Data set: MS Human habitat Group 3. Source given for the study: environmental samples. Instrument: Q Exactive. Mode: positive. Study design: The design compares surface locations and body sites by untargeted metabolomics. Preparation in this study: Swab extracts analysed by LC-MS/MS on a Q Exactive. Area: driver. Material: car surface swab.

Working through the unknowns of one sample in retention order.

{"Title": "F1", "PrecursorMz": 224.1283, "RtSeconds": 38, "PrecursorCharge": "1+", "productMz": [87.046,95.050,99.045,113.964,120.081,121.029,121.041,121.065,123.081,132.081,155.975,165.055,165.090,166.058,167.070,177.956,178.086,200.972,207.077,207.098,208.079,224.128], "relInt": [2,4,2,3,7,8,5,2,2,9,7,100,2,11,2,4,18,5,32,3,3,16], "annotation": ["","","","","C8H10N+ (C4H8O3 lost)","C7H5O2+ (C5H13NO lost)","","","","C9H10N+ (C3H8O3 lost)","","C9H9O3+ (C3H9N lost)","","","","","C10H12NO2+ (C2H6O lost)","","","","","C12H18NO3+ precursor"]}
Assignment: Ion formula probably C12H18NO3+. Estimated probability 0.85.

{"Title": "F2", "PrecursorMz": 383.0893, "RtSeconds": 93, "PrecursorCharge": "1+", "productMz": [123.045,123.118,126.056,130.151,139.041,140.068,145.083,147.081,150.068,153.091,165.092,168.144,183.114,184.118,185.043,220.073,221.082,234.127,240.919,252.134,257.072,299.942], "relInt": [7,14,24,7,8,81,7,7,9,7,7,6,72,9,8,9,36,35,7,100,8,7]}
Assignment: By mass alone: 126.056 C6H8NO2+, 123.118 C9H15+, 123.045 C7H7O2+.

{"Title": "F3", "PrecursorMz": 240.1801, "RtSeconds": 123, "PrecursorCharge": "1+", "productMz": [89.060,95.050,95.086,97.065,99.044,103.076,104.079,107.086,109.065,111.081,123.081,135.081,147.102,155.107,163.075,163.112,177.091,181.086,195.101,205.122,223.135,223.157], "relInt": [6,9,8,7,21,100,7,6,8,14,9,9,20,9,7,8,8,13,7,8,13,15], "annotation": ["C4H9O2+ from *COCCOC","C6H7O+ (C4H19NO4 lost)","C7H11+ (C3H15NO5 lost)","C6H9O+ (C4H17NO4 lost)","C5H7O2+ (C5H19NO3 lost)","C5H11O2+ from *CCOCCOC","","C8H11+ (C2H15NO5 lost)","C7H9O+ (C3H17NO4 lost)","C7H11O+ (C3H15NO4 lost)","C8H11O+ (C2H15NO4 lost)","","C7H15O3+ from *CCOCCOCCOC","C9H15O2+ (CH11NO3 lost)","","","","","","","",""]}
Assignment: [M+NH4]+ of C10H22O5, probably Tetraglyme, COCCOCCOCCOCCOC. Estimated probability 0.85.
Chance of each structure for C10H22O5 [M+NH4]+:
- Tetraglyme, COCCOCCOCCOCCOC: 85%
- other: 15%

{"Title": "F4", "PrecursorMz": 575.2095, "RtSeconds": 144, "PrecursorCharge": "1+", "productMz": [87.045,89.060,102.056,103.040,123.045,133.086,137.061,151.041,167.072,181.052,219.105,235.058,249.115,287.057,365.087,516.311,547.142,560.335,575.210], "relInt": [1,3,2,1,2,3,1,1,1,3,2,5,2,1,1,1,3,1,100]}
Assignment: The ion is C27H36NaO12+. A better scan would help confirm this.

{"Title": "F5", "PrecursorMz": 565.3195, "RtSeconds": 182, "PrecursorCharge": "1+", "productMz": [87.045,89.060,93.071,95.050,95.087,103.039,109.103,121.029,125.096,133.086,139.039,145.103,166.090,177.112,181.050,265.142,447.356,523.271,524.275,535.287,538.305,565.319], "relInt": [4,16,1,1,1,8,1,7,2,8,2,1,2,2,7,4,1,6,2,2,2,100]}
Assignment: By mass alone: 103.039 C4H7O3+, 89.060 C4H9O2+, 87.045 C4H7O2+. Commonly read as 89.060 (polyethylene glycol unit), though other structures fit.

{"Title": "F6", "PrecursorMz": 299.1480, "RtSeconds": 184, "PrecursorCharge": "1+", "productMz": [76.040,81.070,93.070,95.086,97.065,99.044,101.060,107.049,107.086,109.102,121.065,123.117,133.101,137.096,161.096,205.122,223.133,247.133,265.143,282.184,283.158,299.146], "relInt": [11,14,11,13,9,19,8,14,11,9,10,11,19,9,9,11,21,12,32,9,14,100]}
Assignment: Precursor loses C6H10O5 to 137.096, C6H8O6 to 123.117. By mass alone: 123.117 C9H15+, 109.102 C8H13+, 107.086 C8H11+, 107.049 C7H7O+, 101.060 C5H9O2+, 99.044 C5H7O2+, 97.065 C6H9O+, 95.086 C7H11+, 93.070 C7H9+, 81.070 C6H9+, 76.040 C2H6NO2+.

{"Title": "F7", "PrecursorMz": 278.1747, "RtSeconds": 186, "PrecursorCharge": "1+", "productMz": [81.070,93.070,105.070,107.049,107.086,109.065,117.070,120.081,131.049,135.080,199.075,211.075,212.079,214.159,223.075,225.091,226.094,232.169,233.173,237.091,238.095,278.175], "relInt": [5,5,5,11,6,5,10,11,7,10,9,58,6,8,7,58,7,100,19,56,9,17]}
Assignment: Likely formula C16H23NO3 ([M+H]+, ion C16H24NO3+). Some main peaks are unassigned, so the spectrum may be mixed.

{"Title": "F8", "PrecursorMz": 586.3788, "RtSeconds": 208, "PrecursorCharge": "1+", "productMz": [81.070,87.045,89.060,93.070,95.050,95.087,97.102,99.044,103.039,107.086,109.065,109.102,125.096,133.086,135.081,177.112,181.052,215.128,216.131,259.154,303.180,347.213], "relInt": [8,22,71,7,8,7,7,8,9,9,6,6,13,41,6,14,8,100,20,19,10,8], "annotation": ["C6H9+","C4H7O2+","C4H9O2+","C7H9+","C6H7O+","","C7H13+","C5H7O2+","C4H7O3+","C8H11+","C7H9O+","C8H13+","","","C9H11O+","C8H17O4+","","C11H19O4+","","C13H23O5+","C15H27O6+",""]}
Assignment: Likely formula C27H52O12 ([M+NH4]+, ion C27H56NO12+). Estimated probability 0.78.

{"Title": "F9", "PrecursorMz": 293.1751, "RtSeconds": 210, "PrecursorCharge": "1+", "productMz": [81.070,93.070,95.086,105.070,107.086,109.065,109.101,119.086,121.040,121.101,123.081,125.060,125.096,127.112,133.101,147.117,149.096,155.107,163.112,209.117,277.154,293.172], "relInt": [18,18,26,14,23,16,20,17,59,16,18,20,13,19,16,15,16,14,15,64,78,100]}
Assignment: Precursor loses C6H10O4 to 147.117. By mass alone: 147.117 C11H15+, 123.081 C8H11O+, 121.101 C9H13+, 119.086 C9H11+, 109.101 C8H13+, 109.065 C7H9O+, 107.086 C8H11+, 105.070 C8H9+, 95.086 C7H11+, 93.070 C7H9+, 81.070 C6H9+.

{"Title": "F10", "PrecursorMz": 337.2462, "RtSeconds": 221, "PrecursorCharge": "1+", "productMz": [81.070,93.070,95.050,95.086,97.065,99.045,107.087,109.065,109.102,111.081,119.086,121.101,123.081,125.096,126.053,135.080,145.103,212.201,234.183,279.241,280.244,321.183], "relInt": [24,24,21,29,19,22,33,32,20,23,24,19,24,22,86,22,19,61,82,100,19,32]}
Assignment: By mass alone: 123.081 C8H11O+, 121.101 C9H13+, 119.086 C9H11+, 111.081 C7H11O+, 109.102 C8H13+, 109.065 C7H9O+, 99.045 C5H7O2+, 97.065 C6H9O+, 95.086 C7H11+, 95.050 C6H7O+, 93.070 C7H9+, 81.070 C6H9+.

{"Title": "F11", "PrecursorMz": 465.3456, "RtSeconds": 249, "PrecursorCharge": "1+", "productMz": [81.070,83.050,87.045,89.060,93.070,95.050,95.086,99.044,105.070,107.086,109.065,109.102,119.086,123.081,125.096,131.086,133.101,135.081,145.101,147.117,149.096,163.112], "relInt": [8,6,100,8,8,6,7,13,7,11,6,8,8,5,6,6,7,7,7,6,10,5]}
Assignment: By mass alone: 147.117 C11H15+, 145.101 C11H13+, 131.086 C10H11+, 119.086 C9H11+, 109.102 C8H13+, 109.065 C7H9O+, 107.086 C8H11+, 105.070 C8H9+, 99.044 C5H7O2+, 95.086 C7H11+, 95.050 C6H7O+, 93.070 C7H9+, 89.060 C4H9O2+, 87.045 C4H7O2+, 83.050 C5H7O+, 81.070 C6H9+. Candidate ion formulas, none certain: C30H45N2O2+, score 0.18; C23H50N2O5P+, score 0.09.

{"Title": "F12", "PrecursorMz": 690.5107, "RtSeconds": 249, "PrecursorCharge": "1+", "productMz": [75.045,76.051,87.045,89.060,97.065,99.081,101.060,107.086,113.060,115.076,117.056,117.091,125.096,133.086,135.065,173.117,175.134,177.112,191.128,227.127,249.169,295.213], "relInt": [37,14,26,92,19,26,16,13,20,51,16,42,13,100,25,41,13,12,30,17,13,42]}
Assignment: By mass alone: 117.091 C6H13O2+, 115.076 C6H11O2+, 107.086 C8H11+, 101.060 C5H9O2+, 99.081 C6H11O+, 97.065 C6H9O+, 89.060 C4H9O2+, 87.045 C4H7O2+, 75.045 C3H7O2+. Commonly read as 89.060 (polyethylene glycol unit), though other structures fit.

{"Title": "F13", "PrecursorMz": 586.4513, "RtSeconds": 259, "PrecursorCharge": "1+", "productMz": [81.070,87.045,89.060,95.086,97.066,99.081,107.086,109.066,109.102,115.076,117.091,123.081,125.096,131.070,133.086,157.122,171.138,175.133,189.115,227.131,233.175,447.346], "relInt": [10,12,37,7,7,9,10,7,8,21,100,7,15,9,20,11,26,42,7,9,17,10], "annotation": ["C6H9+","C4H7O2+","C4H9O2+","C7H11+","","C6H11O+","C8H11+","","C8H13+","C6H11O2+","C6H13O2+","C8H11O+","","C6H11O3+","","C9H17O2+","C10H19O2+","C9H19O3+","","","C12H25O4+",""]}
Assignment: Likely formula C29H60O10 ([M+NH4]+, ion C29H64NO10+). A better scan would help confirm this. Estimated probability 0.81.

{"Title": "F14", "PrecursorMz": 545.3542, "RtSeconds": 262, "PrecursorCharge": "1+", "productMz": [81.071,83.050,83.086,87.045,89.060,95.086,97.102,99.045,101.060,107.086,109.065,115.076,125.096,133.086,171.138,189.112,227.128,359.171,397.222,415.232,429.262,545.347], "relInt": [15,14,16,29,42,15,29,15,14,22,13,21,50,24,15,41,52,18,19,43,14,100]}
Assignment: By mass alone: 115.076 C6H11O2+, 109.065 C7H9O+, 107.086 C8H11+, 101.060 C5H9O2+, 99.045 C5H7O2+, 97.102 C7H13+, 95.086 C7H11+, 89.060 C4H9O2+, 87.045 C4H7O2+, 83.086 C6H11+, 83.050 C5H7O+, 81.071 C6H9+. Commonly read as 89.060 (polyethylene glycol unit), though other structures fit. Candidate ion formulas, none certain: C26H49N4O8+, score 0.15.

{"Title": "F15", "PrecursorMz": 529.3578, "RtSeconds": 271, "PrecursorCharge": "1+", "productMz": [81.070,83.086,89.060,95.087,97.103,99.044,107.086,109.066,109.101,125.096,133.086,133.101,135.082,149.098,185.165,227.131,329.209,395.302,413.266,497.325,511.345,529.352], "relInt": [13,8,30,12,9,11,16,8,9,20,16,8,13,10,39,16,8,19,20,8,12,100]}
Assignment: By mass alone: 109.101 C8H13+, 107.086 C8H11+, 99.044 C5H7O2+, 89.060 C4H9O2+, 83.086 C6H11+, 81.070 C6H9+. Commonly read as 89.060 (polyethylene glycol unit), though other structures fit.
